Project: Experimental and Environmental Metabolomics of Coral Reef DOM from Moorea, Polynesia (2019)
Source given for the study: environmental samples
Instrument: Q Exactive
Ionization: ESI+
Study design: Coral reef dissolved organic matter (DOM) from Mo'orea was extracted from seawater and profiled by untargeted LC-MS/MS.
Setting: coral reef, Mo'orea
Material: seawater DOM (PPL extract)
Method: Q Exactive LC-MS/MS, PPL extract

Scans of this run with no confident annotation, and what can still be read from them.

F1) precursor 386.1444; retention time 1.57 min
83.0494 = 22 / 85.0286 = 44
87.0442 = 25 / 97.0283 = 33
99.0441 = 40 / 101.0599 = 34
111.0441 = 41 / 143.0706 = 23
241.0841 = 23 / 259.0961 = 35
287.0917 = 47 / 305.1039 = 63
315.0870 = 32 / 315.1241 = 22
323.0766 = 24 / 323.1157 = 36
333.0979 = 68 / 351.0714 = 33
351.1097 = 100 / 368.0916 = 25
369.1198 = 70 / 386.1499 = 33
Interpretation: C17H24NO9+; most likely C17H20O9 as [M+NH4]+. No structure assigned. (p = 0.95).
Annotated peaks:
333.0979 C17H17O7+
323.0766 C15H15O8+
315.0870 C17H15O6+
287.0917 C16H15O5+
259.0961 C15H15O4+
143.0706 C7H11O3+
111.0441 C6H7O2+
101.0599 C5H9O2+
99.0441 C5H7O2+
97.0283 C5H5O2+
87.0442 C4H7O2+
85.0286 C4H5O2+
83.0494 C5H7O+

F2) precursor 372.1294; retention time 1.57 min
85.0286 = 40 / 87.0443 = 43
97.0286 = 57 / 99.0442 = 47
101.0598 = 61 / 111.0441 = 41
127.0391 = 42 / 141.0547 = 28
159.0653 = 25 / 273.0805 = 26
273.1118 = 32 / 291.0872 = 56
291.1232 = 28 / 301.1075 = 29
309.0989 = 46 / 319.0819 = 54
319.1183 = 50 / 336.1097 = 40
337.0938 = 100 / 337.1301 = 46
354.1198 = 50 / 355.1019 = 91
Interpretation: The ion is C16H22NO9+. (p = 1.00).
Annotated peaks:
355.1019 C16H19O9+
354.1198 C16H20NO8+
319.0819 C16H15O7+
291.0872 C15H15O6+
159.0653 C7H11O4+
141.0547 C7H9O3+
127.0391 C6H7O3+
111.0441 C6H7O2+
101.0598 C5H9O2+
99.0442 C5H7O2+
97.0286 C5H5O2+
87.0443 C4H7O2+
85.0286 C4H5O2+

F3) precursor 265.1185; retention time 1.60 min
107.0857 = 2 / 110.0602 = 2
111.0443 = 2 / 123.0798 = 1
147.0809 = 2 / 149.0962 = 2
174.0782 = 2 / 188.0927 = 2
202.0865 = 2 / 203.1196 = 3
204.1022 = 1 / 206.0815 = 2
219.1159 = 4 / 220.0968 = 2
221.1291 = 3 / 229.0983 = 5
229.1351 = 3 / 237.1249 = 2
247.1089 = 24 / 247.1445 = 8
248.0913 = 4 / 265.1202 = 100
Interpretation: Precursor loses NH3 to 248.0913, H2O to 247.1089, 2 H2O to 229.0983, CO2 to 221.1291. Fragments with one fitting formula: 149.0962 C10H13O+, 111.0443 C6H7O2+, 110.0602 C6H8NO+, 107.0857 C8H11+. No formula scored well. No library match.

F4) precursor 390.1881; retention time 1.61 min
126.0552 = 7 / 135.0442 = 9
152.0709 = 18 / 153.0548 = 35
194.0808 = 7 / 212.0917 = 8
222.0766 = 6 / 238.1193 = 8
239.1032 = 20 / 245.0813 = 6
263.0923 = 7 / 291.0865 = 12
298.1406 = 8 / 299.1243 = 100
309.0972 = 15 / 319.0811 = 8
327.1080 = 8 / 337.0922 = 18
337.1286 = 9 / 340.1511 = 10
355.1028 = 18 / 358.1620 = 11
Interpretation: Precursor loses CH4O to 358.1620, C3H9NO2 to 299.1243. Fragments with one fitting formula: 153.0548 C8H9O3+, 152.0709 C8H10NO2+, 126.0552 C6H8NO2+. No formula scored well. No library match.

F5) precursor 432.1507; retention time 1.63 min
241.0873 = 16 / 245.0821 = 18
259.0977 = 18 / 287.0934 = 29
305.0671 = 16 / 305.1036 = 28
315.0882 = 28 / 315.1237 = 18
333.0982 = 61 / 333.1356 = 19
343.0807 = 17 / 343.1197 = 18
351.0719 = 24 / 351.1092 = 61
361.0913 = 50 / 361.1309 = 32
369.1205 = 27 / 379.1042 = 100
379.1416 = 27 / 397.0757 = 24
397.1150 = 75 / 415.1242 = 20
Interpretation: C18H26NO11+; most likely C18H22O11 as [M+NH4]+. No structure assigned.

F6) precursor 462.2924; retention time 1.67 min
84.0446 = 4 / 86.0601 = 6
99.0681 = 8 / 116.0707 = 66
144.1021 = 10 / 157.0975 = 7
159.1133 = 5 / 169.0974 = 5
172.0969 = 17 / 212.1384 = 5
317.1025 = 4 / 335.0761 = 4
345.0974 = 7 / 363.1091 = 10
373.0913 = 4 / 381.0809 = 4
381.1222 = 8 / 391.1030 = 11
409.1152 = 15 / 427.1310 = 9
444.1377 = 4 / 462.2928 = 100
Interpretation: Fragments with one fitting formula: 172.0969 C8H14NO3+, 169.0974 C8H13N2O2+, 159.1133 C7H15N2O2+, 157.0975 C7H13N2O2+, 144.1021 C7H14NO2+, 116.0707 C5H10NO2+, 86.0601 C4H8NO+, 84.0446 C4H6NO+. No formula scored well. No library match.

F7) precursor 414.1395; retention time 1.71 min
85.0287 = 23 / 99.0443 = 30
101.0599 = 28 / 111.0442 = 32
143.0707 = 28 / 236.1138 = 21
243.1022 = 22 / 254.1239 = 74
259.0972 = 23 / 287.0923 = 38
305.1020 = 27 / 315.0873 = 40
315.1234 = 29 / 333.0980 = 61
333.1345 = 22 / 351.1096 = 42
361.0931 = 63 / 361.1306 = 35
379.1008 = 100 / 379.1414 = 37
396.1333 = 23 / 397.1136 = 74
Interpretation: The ion is C18H24NO10+. (p = 0.96).
Annotated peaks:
397.1136 C18H21O10+
361.0931 C18H17O8+
333.0980 C17H17O7+
315.0873 C17H15O6+
305.1020 C16H17O6+
287.0923 C16H15O5+
259.0972 C15H15O4+
243.1022 C15H15O3+
236.1138 C9H18NO6+
143.0707 C7H11O3+
111.0442 C6H7O2+
101.0599 C5H9O2+
99.0443 C5H7O2+
85.0287 C4H5O2+

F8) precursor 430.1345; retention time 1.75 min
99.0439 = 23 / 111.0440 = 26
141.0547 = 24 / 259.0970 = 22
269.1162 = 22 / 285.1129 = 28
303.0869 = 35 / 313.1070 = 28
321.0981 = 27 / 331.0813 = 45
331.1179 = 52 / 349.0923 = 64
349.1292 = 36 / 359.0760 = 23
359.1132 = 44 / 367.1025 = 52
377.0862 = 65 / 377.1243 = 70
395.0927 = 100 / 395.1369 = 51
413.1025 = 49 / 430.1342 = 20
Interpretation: C18H24NO11+; most likely C18H20O11 as [M+NH4]+. No structure assigned. (p = 0.94).
Annotated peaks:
430.1342 C18H24NO11+ (precursor)
377.0862 C18H17O9+
367.1025 C17H19O9+
359.0760 C18H15O8+
349.0923 C17H17O8+
331.0813 C17H15O7+
321.0981 C16H17O7+
303.0869 C16H15O6+
285.1129 C17H17O4+
259.0970 C15H15O4+
141.0547 C7H9O3+
111.0440 C6H7O2+
99.0439 C5H7O2+

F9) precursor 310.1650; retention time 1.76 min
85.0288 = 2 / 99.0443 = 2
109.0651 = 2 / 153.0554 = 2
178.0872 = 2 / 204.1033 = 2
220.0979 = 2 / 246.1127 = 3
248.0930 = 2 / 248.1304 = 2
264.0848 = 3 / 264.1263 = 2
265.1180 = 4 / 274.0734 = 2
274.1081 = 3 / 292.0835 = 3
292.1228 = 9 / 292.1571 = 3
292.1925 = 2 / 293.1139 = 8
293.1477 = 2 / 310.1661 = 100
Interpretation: The ion is C16H24NO5+. This ion alone may not settle the call.

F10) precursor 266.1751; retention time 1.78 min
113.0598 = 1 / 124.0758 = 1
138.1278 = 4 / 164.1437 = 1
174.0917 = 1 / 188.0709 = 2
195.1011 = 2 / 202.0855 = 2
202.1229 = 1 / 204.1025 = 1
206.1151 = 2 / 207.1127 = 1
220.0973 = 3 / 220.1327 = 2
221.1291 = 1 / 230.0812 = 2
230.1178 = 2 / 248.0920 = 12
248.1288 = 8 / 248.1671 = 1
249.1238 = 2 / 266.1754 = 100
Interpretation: Best ion formula, uncertain: C15H24NO3+.

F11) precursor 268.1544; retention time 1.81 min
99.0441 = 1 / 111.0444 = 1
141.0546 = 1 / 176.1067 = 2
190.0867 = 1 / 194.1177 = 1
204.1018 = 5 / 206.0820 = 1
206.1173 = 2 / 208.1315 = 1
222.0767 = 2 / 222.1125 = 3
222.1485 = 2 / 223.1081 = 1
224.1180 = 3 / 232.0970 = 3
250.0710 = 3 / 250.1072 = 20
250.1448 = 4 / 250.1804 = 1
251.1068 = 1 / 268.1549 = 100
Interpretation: The ion is C14H22NO4+.

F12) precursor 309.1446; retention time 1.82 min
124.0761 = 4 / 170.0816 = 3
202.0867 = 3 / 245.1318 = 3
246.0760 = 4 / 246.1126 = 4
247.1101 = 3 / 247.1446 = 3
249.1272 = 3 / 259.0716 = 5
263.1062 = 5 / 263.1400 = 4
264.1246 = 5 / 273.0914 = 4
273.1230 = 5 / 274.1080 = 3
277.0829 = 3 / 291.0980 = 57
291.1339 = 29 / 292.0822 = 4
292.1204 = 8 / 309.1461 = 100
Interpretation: The ion is C15H21N2O5+.

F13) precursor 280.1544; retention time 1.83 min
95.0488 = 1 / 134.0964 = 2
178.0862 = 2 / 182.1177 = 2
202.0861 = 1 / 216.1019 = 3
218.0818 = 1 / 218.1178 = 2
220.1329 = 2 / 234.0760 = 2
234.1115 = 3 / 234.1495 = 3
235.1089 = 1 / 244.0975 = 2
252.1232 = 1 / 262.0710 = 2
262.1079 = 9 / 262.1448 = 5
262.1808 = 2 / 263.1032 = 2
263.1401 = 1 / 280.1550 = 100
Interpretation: The ion is C15H22NO4+. (p = 0.95).
Annotated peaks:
280.1550 C15H22NO4+ (precursor)
262.1448 C15H20NO3+
252.1232 C13H18NO4+
234.1495 C14H20NO2+
220.1329 C13H18NO2+
218.1178 C13H16NO2+
218.0818 C12H12NO3+
216.1019 C13H14NO2+
202.0861 C12H12NO2+
182.1177 C10H16NO2+
178.0862 C10H12NO2+
134.0964 C9H12N+
95.0488 C6H7O+

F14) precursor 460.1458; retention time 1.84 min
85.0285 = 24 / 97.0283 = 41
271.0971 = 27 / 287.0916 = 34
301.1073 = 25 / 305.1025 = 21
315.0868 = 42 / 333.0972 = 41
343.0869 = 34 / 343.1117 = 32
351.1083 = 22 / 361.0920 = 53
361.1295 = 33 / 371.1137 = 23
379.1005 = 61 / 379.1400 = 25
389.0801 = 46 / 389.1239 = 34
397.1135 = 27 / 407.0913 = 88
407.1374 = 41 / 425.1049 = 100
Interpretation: The ion is C19H26NO12+. A better scan would help confirm this. (p = 0.95).
Annotated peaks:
397.1135 C18H21O10+
361.0920 C18H17O8+
351.1083 C17H19O8+
343.0869 C11H19O12+
333.0972 C17H17O7+
315.0868 C17H15O6+
305.1025 C16H17O6+
301.1073 C17H17O5+
287.0916 C16H15O5+
271.0971 C16H15O4+
97.0283 C5H5O2+
85.0285 C4H5O2+

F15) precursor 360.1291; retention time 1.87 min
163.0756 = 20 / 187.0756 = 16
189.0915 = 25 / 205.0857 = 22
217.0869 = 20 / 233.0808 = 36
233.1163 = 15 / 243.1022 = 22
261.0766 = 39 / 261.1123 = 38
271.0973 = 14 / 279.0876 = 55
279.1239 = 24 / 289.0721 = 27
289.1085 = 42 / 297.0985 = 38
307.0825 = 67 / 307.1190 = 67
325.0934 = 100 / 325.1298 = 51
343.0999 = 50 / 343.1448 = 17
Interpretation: C15H22NO9+; most likely C15H18O9 as [M+NH4]+. No structure assigned.

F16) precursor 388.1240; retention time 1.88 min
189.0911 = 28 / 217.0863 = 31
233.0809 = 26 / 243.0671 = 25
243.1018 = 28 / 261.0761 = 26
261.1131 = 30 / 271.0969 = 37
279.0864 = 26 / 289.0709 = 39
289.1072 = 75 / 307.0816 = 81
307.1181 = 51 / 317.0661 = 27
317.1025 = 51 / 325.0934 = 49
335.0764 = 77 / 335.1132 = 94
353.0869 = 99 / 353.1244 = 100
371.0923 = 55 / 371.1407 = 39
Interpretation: C16H22NO10+; most likely C16H18O10 as [M+NH4]+. No structure assigned. (p = 0.94).
Annotated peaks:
353.0869 C16H17O9+
335.0764 C16H15O8+
317.0661 C16H13O7+
307.0816 C15H15O7+
289.0709 C15H13O6+
279.0864 C14H15O6+
261.1131 C15H17O4+
261.0761 C14H13O5+
243.1018 C15H15O3+
233.0809 C13H13O4+
217.0863 C13H13O3+
189.0911 C12H13O2+

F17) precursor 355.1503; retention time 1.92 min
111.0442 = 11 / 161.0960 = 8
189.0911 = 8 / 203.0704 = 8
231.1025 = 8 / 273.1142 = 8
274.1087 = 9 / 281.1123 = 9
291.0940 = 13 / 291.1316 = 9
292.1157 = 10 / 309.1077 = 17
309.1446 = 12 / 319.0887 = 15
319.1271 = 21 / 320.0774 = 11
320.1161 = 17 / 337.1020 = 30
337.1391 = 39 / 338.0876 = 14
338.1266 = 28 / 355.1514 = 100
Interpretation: Best ion formula, uncertain: C16H23N2O7+. (p = 0.75).
Annotated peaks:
355.1514 C16H23N2O7+ (precursor)
337.1391 C16H21N2O6+
309.1446 C15H21N2O5+
309.1077 C14H17N2O6+
231.1025 C14H15O3+
203.0704 C12H11O3+
189.0911 C12H13O2+
161.0960 C11H13O+
111.0442 C6H7O2+

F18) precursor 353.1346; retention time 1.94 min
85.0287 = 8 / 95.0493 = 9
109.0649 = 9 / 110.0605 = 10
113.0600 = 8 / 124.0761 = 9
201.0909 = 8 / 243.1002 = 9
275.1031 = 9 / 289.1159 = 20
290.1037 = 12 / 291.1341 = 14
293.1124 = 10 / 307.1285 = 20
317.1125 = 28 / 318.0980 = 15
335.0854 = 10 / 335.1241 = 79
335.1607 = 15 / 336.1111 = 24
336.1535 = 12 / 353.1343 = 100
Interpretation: Best ion formula, uncertain: C16H21N2O7+. (p = 0.60).
Annotated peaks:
353.1343 C16H21N2O7+ (precursor)
335.1241 C16H19N2O6+
318.0980 C16H16NO6+
307.1285 C15H19N2O5+
291.1341 C15H19N2O4+
289.1159 C12H19NO7+•
275.1031 C14H15N2O4+
201.0909 C13H13O2+
124.0761 C7H10NO+
113.0600 C6H9O2+
110.0605 C6H8NO+
109.0649 C7H9O+
95.0493 C6H7O+
85.0287 C4H5O2+

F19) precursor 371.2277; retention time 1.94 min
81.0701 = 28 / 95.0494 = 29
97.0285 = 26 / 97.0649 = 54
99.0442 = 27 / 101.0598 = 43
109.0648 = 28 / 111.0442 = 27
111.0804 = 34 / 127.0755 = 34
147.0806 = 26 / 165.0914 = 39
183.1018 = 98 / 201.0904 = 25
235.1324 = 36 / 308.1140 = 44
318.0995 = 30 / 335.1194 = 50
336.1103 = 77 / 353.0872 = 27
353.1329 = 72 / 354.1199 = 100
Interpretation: Best ion formula, uncertain: C16H35O9+. (p = 0.56).
Annotated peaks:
201.0904 C13H13O2+
183.1018 C10H15O3+
165.0914 C10H13O2+
147.0806 C10H11O+
127.0755 C7H11O2+
111.0804 C7H11O+
111.0442 C6H7O2+
109.0648 C7H9O+
101.0598 C5H9O2+
99.0442 C5H7O2+
97.0649 C6H9O+
97.0285 C5H5O2+
95.0494 C6H7O+
81.0701 C6H9+

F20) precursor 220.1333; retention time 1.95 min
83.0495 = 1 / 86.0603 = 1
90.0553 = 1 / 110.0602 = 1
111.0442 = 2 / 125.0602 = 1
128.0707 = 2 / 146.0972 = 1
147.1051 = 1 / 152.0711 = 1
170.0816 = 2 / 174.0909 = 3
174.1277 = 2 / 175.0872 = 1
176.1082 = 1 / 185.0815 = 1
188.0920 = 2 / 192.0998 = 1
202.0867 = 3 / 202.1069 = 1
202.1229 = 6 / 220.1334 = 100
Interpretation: C13H18NO2+; most likely C13H17NO2 as [M+H]+. No structure assigned. (p = 0.87).
Annotated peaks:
220.1334 C13H18NO2+ (precursor)
202.1229 C13H16NO+
176.1082 C11H14NO+
174.1277 C12H16N+
174.0909 C11H12NO+
152.0711 C8H10NO2+
147.1051 C10H13N+•
146.0972 C10H12N+
128.0707 C6H10NO2+
125.0602 C7H9O2+
111.0442 C6H7O2+
110.0602 C6H8NO+
90.0553 C3H8NO2+
86.0603 C4H8NO+
83.0495 C5H7O+

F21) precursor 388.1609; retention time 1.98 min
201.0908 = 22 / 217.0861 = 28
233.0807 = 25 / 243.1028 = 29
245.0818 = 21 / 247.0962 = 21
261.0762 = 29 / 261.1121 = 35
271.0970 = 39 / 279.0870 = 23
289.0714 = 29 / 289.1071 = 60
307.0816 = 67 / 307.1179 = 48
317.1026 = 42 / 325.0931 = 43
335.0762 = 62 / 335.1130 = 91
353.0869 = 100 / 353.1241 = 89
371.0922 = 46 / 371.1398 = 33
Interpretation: C17H26NO9+; most likely C17H22O9 as [M+NH4]+. No structure assigned. (p = 0.98).
Annotated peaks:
353.1241 C17H21O8+
335.1130 C17H19O7+
325.0931 C15H17O8+
317.1026 C17H17O6+
307.1179 C16H19O6+
307.0816 C15H15O7+
289.1071 C16H17O5+
289.0714 C15H13O6+
279.0870 C14H15O6+
271.0970 C16H15O4+
261.1121 C15H17O4+
261.0762 C14H13O5+
247.0962 C14H15O4+
245.0818 C14H13O4+
243.1028 C15H15O3+
201.0908 C13H13O2+

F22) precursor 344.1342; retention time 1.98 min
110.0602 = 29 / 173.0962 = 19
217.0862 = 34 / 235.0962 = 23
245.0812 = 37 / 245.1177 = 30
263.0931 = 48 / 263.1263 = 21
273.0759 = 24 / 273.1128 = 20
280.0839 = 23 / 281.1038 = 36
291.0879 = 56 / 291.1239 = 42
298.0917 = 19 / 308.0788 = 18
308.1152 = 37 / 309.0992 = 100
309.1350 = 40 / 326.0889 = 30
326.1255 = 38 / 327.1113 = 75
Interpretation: The ion is C15H22NO8+. A better scan would help confirm this.
